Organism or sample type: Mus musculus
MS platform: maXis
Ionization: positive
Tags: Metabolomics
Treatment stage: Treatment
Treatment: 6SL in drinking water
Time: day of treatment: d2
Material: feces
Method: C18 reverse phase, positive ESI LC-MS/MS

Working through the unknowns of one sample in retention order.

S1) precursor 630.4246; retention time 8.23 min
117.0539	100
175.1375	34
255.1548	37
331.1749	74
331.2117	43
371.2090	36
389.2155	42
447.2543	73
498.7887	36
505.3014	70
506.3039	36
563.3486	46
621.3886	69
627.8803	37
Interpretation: Small ions: 117.0539 C5H9O3+.

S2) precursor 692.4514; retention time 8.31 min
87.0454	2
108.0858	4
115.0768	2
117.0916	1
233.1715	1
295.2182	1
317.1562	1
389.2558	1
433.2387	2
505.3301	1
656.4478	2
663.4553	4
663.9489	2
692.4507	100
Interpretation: Small ions: 117.0916 C6H13O2+.

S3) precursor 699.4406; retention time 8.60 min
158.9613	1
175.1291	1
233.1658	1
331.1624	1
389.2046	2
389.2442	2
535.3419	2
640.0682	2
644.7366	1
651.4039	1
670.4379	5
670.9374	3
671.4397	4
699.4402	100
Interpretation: Unassigned.

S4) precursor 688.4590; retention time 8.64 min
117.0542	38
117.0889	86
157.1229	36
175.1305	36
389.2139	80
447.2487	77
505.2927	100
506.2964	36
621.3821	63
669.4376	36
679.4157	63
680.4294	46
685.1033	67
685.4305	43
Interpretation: Small ions: 157.1229 C9H17O2+, 117.0542 C5H9O3+.

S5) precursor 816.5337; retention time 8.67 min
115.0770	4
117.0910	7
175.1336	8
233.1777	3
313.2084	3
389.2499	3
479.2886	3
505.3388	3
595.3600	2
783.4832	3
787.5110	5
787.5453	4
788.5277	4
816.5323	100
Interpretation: Unknown.

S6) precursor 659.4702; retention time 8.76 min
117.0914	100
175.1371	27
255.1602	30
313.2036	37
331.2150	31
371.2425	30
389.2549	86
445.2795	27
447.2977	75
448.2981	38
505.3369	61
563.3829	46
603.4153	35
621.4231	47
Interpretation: Small ions: 117.0914 C6H13O2+.

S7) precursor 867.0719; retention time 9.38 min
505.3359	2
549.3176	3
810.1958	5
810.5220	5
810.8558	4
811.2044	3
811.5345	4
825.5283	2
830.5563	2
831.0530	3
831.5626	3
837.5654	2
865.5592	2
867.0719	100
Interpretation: Losses from the precursor: 2 H2O to 831.0530.

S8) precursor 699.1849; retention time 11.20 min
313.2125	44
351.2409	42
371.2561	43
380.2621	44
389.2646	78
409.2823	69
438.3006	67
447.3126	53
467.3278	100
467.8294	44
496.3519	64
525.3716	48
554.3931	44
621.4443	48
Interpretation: Not annotated.
